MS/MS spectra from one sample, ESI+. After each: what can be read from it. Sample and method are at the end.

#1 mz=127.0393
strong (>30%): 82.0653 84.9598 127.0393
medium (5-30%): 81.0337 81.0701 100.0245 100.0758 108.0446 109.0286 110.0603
Ion formula probably C6H7O3+. This scan alone may not settle the call. Elutes at 1.2 min.

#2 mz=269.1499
strong (>30%): 269.1498 [precursor]
medium (5-30%): 87.0442 [C4H7O2+] 89.0598 [C4H9O2+] 103.0391 [C4H7O3+] 131.0707 [C6H11O3+] 133.0863 [C6H13O3+] 207.1229 253.1288
weak (<5%): 70.0655 [C4H8N+] 121.0863 [C5H13O3+]
Ion formula probably C13H21N2O4+. (p = 0.51). Elutes at 1.0 min.

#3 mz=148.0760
strong (>30%): 84.0446 [C4H6NO+ (loss of C5H4)] 148.0760 [precursor]
medium (5-30%): 84.0809 88.0394 101.0599 102.0551 105.0337 [C7H5O+ (loss of C2H5N)] 120.0811 [C8H10N+ (loss of CO)] 130.0503 130.0655 [C9H8N+ (loss of H2O)]
Ion C9H10NO+, likely [M+H]+ of C9H9NO; structure open. (p = 0.72). Elutes at 1.1 min.
Chance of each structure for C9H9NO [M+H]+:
  3-methyl-2-oxindole, CC1C(O)=Nc2ccccc21 0.13
  something else 0.87

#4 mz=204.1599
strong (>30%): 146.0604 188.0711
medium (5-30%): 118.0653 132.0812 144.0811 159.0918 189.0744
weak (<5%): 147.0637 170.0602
Unassigned. Elutes at 1.1 min.

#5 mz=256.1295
strong (>30%): 89.0598 [C4H9O2+] 112.0394 [C5H6NO2+] 112.0759 [C6H10NO+] 133.0863 [C6H13O3+] 167.0857 211.1079 [C10H15N2O3+ (loss of CH3NO)] 220.1082 [C11H14N3O2+ (loss of 2 H2O)] 239.1490 240.1232 256.1295 [precursor]
Ion formula probably C11H18N3O4+. (p = 0.61). Elutes at 1.3 min.

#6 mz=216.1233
strong (>30%): 72.0811 [C4H10N+] 100.0758 [C5H10NO+] 152.1072 [C9H14NO+ (loss of CH2O2 + H2O)] 156.1021 [C8H14NO2+ (loss of C2H4O2)] 174.1127 [C8H16NO3+ (loss of C2H2O)] 180.1022 [C10H14NO2+ (loss of 2 H2O)] 198.1130 [C10H16NO3+ (loss of H2O)]
medium (5-30%): 99.0442 [C5H7O2+] 153.0912 [C9H13O2+ (loss of CH5NO2)] 216.1234 [precursor]
[M+H]+ of C10H17NO4; best candidate, uncertain: 3-methyl-2-(4-oxopentanoylamino)butanoic acid, CC(=O)CCC(=O)NC(C(=O)O)C(C)C. (p = 0.63). Elutes at 1.1 min.
Chance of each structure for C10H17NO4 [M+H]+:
  3-methyl-2-(4-oxopentanoylamino)butanoic acid, CC(=O)CCC(=O)NC(C(=O)O)C(C)C 0.63
  something else 0.37

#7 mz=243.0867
strong (>30%): 114.0664 140.0472 [C7H8O3+•] 155.0705 [C8H11O3+ (loss of C3H4O3)] 181.0498 [C9H9O4+ (loss of C2H6O2)] 198.1131 226.1075
medium (5-30%): 101.0598 [C5H9O2+] 165.0549 [C9H9O3+ (loss of C2H6O3)] 193.0501 [C10H9O4+ (loss of CH6O2)] 207.0654 [C11H11O4+ (loss of 2 H2O)]
Tentatively 2,3-dihydroxy-1-(4-hydroxy-3,5-dimethoxyphenyl)propan-1-one, COc1cc(C(=O)C(O)CO)cc(OC)c1O or a related isomer (C11H14O6, [M+H]+). Class: Organooxygen compounds. (p = 0.51). Elutes at 1.2 min.
Chance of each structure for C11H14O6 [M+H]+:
  2,3-dihydroxy-1-(4-hydroxy-3,5-dimethoxyphenyl)propan-1-one, COc1cc(C(=O)C(O)CO)cc(OC)c1O 0.42
  something else 0.58

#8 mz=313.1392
strong (>30%): 101.0599 [C5H9O2+] 114.0665 118.0865 [C5H12NO2+] 149.0600 [C9H9O2+] 208.0972 [C11H14NO3+] 236.0920 [C12H14NO4+ (loss of C2H7NO2)] 260.0921 [C14H14NO4+ (loss of 2 H2O + NH3)] 278.1026 [C14H16NO5+ (loss of H2O + NH3)]
medium (5-30%): 70.0655 [C4H8N+] 235.1079 [C12H15N2O3+ (loss of C2H6O3)]
Ion C14H21N2O6+, likely [M+NH4]+ of C14H17NO6; structure open. (p = 0.75). Elutes at 1.3 min.

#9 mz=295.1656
strong (>30%): 101.0598 [C5H9O2+] 177.1026 [C10H13N2O+] 295.1653 [precursor]
medium (5-30%): 55.0548 [C4H7+] 83.0493 [C5H7O+] 86.0966 [C5H12N+] 120.0811 [C8H10N+] 149.1077 [C9H13N2+] 166.0866 [C9H12NO2+] 195.1134 [C10H15N2O2+]
[M+H]+ of C15H22N2O4; probably Ile-Tyr, CCC(C)C(N)C(=O)NC(Cc1ccc(O)cc1)C(=O)O or a near isomer. Class: Carboxylic acids and derivatives. This scan alone may not settle the call. (p = 0.70). Elutes at 1.2 min.
Chance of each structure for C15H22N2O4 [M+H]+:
  H-Leu-Tyr-OH, CC(C)CC(N)C(=O)NC(Cc1ccc(O)cc1)C(=O)O 0.15
  Ile-Tyr, CCC(C)C(N)C(=O)NC(Cc1ccc(O)cc1)C(=O)O 0.09
  something else 0.76

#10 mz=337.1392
strong (>30%): 116.0709 [C5H10NO2+] 120.0812 [C8H10N+] 129.1026 [C6H13N2O+] 136.0762 [C8H10NO+] 146.0604 [C9H8NO+] 182.0816 [C9H12NO3+] 188.0712 [C11H10NO2+] 221.1290 [C12H17N2O2+] 229.0973 [C13H13N2O2+] 302.1024 [C16H16NO5+ (loss of H2O + NH3)]
Ion C16H21N2O6+, likely [M+H]+ of C16H20N2O6; structure open. This scan alone may not settle the call. (p = 0.90). Elutes at 1.1 min.
Chance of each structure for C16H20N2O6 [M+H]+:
  NC(Cc1cn(C2OCC(O)C(O)C2O)c2ccccc12)C(=O)O 0.07
  NC(Cc1c(C2OCC(O)C(O)C2O)[nH]c2ccccc12)C(=O)O 0.06
  NC(Cc1cn(C2OC(CO)C(O)C2O)c2ccccc12)C(=O)O (in silico) 0.04
  O=C(O)C1Cc2c([nH]c3ccccc23)C(C(O)C(O)C(O)CO)N1 0.04
  something else 0.79

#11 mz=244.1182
strong (>30%): 114.0665 138.0918 [C8H12NO+] 198.1131 [C10H16NO3+ (loss of CH2O2)]
medium (5-30%): 86.0965 [C5H12N+] 100.0758 [C5H10NO+] 152.1073 [C9H14NO+ (loss of C2H4O4)] 180.1022 [C10H14NO2+ (loss of CH2O2 + H2O)] 199.1166 226.1076 [C11H16NO4+ (loss of H2O)] 244.1198 [precursor]
Ion C11H18NO5+, likely [M+H]+ of C11H17NO5; structure open. Class: Carboxylic acids and derivatives. (p = 0.91). Elutes at 1.1 min.
Chance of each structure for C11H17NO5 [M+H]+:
  CC(C)C(NC(=O)CC=CCC(=O)O)C(=O)O (in silico) 0.14
  something else 0.86

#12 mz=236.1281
strong (>30%): 132.0812 [C9H10N+] 178.0866 [C10H12NO2+ (loss of C3H6O)] 218.0926
medium (5-30%): 87.0442 [C4H7O2+] 101.0599 [C5H9O2+] 133.0844 137.1078 142.0502 [C6H8NO3+ (loss of C7H10)] 192.0660 [C10H10NO3+ (loss of C3H8)] 236.1281 [precursor]
[M+H]+ of C13H17NO3; best candidate, uncertain: 2-(3-oxobutylamino)-3-phenylpropanoic acid, CC(=O)CCNC(Cc1ccccc1)C(=O)O. Class: Carboxylic acids and derivatives. (p = 0.52). Elutes at 1.1 min.
Chance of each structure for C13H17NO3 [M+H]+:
  2-(3-oxobutylamino)-3-phenylpropanoic acid, CC(=O)CCNC(Cc1ccccc1)C(=O)O 0.52
  something else 0.48

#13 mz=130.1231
strong (>30%): 84.0446 84.0809 [C5H10N+ (loss of C2H6O)] 86.0966 [C5H12N+ (loss of C2H4O)] 87.0042 95.0856 [C7H11+ (loss of H2O + NH3)] 113.9640 130.1231 [precursor]
medium (5-30%): 69.0702 [C5H9+ (loss of C2H7NO)] 71.0495 [C4H7O+ (loss of C3H9N)] 72.9374
Ion formula probably C7H16NO+. (p = 0.63). Elutes at 1.2 min.

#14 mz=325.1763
strong (>30%): 125.0713 [C6H9N2O+] 225.1235 [C11H17N2O3+] 325.1760 [precursor]
medium (5-30%): 55.0548 [C4H7+] 84.0809 [C5H10N+] 101.0598 [C5H9O2+] 156.0768 226.1272
weak (<5%): 110.0715 126.0746
Ion C16H25N2O5+, likely [M+H]+ of C16H24N2O5; structure open. This scan alone may not settle the call. (p = 0.74). Elutes at 1.2 min.

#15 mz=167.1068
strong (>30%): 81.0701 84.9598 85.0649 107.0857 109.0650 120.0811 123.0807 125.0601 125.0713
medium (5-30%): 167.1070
Precursor loses C3H6 to 125.0601, C2H4O2 to 107.0857. Low-mass fragments fit 125.0713 C6H9N2O+, 125.0601 C7H9O2+, 123.0807 C8H11O+, 120.0811 C8H10N+, 109.0650 C7H9O+, 107.0857 C8H11+, 85.0649 C5H9O+, 81.0701 C6H9+. Often a marker: 120.0811 (phenylalanine immonium); isomers are possible. Elutes at 1.0 min.

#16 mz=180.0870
strong (>30%): 85.0286 [C4H5O2+ (loss of C2H9NO3)] 111.9686 127.0393 [C6H7O3+ (loss of 2 H2O + NH3)]
medium (5-30%): 69.0338 [C4H5O+] 97.0286 [C5H5O2+ (loss of CH9NO3)] 129.9793 136.0763 139.9638 145.0499 [C6H9O4+ (loss of H2O + NH3)] 162.0761 [C6H12NO4+ (loss of H2O)]
Ion C6H14NO5+, likely [M+NH4]+ of C6H10O5; structure open. (p = 0.82). Elutes at 1.2 min.
Chance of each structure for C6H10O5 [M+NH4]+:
  1,6-anhydro-b-glucose, OC1C2COC(O2)C(O)C1O 0.13
  3,6-anhydro-galactose, OC1OC2COC(C1O)C2O 0.05
  3-Deoxyglucosone, O=CC(=O)CC(O)C(O)CO 0.04
  2,5-Anhydro-mannose, O=CC1OC(CO)C(O)C1O 0.04
  O=CC(O)C(O)C1OC1CO 0.03
  something else 0.71

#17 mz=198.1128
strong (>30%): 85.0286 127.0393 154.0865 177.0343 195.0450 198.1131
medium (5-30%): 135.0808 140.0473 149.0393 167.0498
Low-mass fragments fit 154.0865 C8H12NO2+, 135.0808 C9H11O+, 127.0393 C6H7O3+, 85.0286 C4H5O2+. Elutes at 1.2 min.

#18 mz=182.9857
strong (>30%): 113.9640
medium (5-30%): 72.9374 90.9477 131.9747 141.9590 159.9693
Reads as inorganic or metal-containing ion. (p = 0.80). Elutes at 1.2 min.

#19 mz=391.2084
strong (>30%): 149.0236 [C8H5O3+]
medium (5-30%): 57.0704 [C4H9+] 71.0859 [C5H11+] 86.0965 [C5H12N+] 116.0708 [C5H10NO2+] 150.0269 167.0341 [C8H7O4+] 230.1389 [C11H20NO4+] 307.1653 [C16H23N2O4+ (loss of CH8O4)] 355.1866 [C17H27N2O6+ (loss of 2 H2O)]
Ion C17H31N2O8+, likely [M+H]+ of C17H30N2O8; structure open. This scan alone may not settle the call. (p = 0.84). Elutes at 1.3 min.

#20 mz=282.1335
strong (>30%): 101.0599 [C5H9O2+] 118.0865 [C5H12NO2+] 165.0549 [C9H9O3+] 282.1336 [precursor]
medium (5-30%): 55.0548 [C4H7+] 72.0811 [C4H10N+] 83.0605 89.0598 [C4H9O2+] 100.0758 [C5H10NO+] 183.1132
Ion formula probably C14H20NO5+. (p = 0.64). Elutes at 1.3 min.

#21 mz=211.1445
strong (>30%): 105.0337 [C7H5O+] 112.0395 [C5H6NO2+ (loss of C6H13N)] 149.0600 211.1445 [precursor]
medium (5-30%): 84.0809 [C5H10N+] 111.0919 [C6H11N2+] 112.0759 [C6H10NO+ (loss of C5H9NO)] 193.9307 194.0818 197.0565
Ion formula probably C11H19N2O2+. (p = 0.86). Elutes at 1.1 min.

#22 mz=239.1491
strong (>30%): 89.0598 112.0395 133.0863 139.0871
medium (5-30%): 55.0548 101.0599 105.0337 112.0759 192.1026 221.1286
Low-mass fragments fit 139.0871 C7H11N2O+, 133.0863 C6H13O3+, 112.0759 C6H10NO+, 112.0395 C5H6NO2+, 89.0598 C4H9O2+. Often a marker: 133.0863 (polyethylene glycol unit), 89.0598 (polyethylene glycol unit); isomers are possible. Elutes at 1.1 min.

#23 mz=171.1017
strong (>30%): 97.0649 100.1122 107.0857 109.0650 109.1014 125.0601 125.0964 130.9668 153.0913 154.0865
Precursor loses H2O to 153.0913, CH2O2 to 125.0964, C2H6O to 125.0601, CH2O2 + H2O to 107.0857. Low-mass fragments fit 153.0913 C9H13O2+, 125.0964 C8H13O+, 125.0601 C7H9O2+, 109.1014 C8H13+, 109.0650 C7H9O+, 107.0857 C8H11+, 97.0649 C6H9O+. Elutes at 1.2 min.

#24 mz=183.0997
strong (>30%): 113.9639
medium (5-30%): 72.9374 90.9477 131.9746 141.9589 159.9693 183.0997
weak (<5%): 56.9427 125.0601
Ion formula probably C6H11N6O+. This scan alone may not settle the call. Some main peaks are unassigned, so the spectrum may be mixed. Elutes at 1.1 min.

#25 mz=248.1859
strong (>30%): 85.0649 [C5H9O+] 101.0599 [C5H9O2+] 150.0374 167.1070 [C10H15O2+ (loss of C2H11NO2)] 176.1074 204.1026
medium (5-30%): 55.0548 [C4H7+] 100.0758 134.0968 231.1132
Ion formula probably C12H26NO4+. (p = 0.86). Elutes at 1.2 min.

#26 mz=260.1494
strong (>30%): 86.0602 [C4H8NO+] 86.0966 [C5H12N+] 109.0650 [C7H9O+] 127.0757 [C7H11O2+] 132.1023 [C6H14NO2+] 143.1070 [C8H15O2+] 174.1129 [C8H16NO3+ (loss of C4H6O2)] 220.1183 [C9H18NO5+ (loss of C3H4)] 242.1752
medium (5-30%): 95.0492 [C6H7O+]
Ion formula probably C12H22NO5+. Class: Carboxylic acids and derivatives. (p = 0.83). Elutes at 1.3 min.

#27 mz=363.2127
strong (>30%): 150.0915 [C9H12NO+] 309.1811 [C16H25N2O4+ (loss of 3 H2O)]
medium (5-30%): 72.0811 [C4H10N+] 86.0966 [C5H12N+] 114.0664 164.1072 [C10H14NO+] 186.1129 [C9H16NO3+] 188.0711 [C11H10NO2+] 200.1288 [C10H18NO3+] 310.1844
Ion C16H31N2O7+, likely [M+H]+ of C16H30N2O7; structure open. (p = 0.82). Elutes at 1.1 min.

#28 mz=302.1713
strong (>30%): 70.0654 [C4H8N+] 72.0811 [C4H10N+] 84.0809 [C5H10N+] 86.0965 [C5H12N+] 115.0868 [C5H11N2O+] 116.0708 [C5H10NO2+] 158.1176 [C8H16NO2+] 159.1127 [C7H15N2O2+] 172.0606 [C7H10NO4+]
medium (5-30%): 100.0757 [C5H10NO+]
Ion formula probably C13H24N3O5+. Class: Carboxylic acids and derivatives. (p = 0.88). Elutes at 1.1 min.
Chance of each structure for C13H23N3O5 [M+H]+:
  Ser-Val-Pro, CC(C)C(NC(=O)C(N)CO)C(=O)N1CCCC1C(=O)O 0.14
  Val-Ser-Pro, CC(C)C(N)C(=O)NC(CO)C(=O)N1CCCC1C(=O)O 0.07
  something else 0.79

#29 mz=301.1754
strong (>30%): 86.0966 [C5H12N+] 114.0664 255.1704 [C13H23N2O3+ (loss of CH2O2)] 301.1759 [precursor]
medium (5-30%): 70.0655 [C4H8N+] 84.0809 [C5H10N+] 89.0598 [C4H9O2+] 116.0707 152.0459 199.1812 [C11H23N2O+]
Ion C14H25N2O5+, likely [M+H]+ of C14H24N2O5; structure open. (p = 0.76). Elutes at 1.3 min.

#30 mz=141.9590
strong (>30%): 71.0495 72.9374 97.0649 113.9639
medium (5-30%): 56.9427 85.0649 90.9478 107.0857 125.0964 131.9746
Probably not a sample metabolite as such: iron adduct ion, FeC3H4NO2+. (p = 0.97). Elutes at 1.2 min.

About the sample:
Organism: Homo sapiens
Mass spectrometer: Q Exactive
Study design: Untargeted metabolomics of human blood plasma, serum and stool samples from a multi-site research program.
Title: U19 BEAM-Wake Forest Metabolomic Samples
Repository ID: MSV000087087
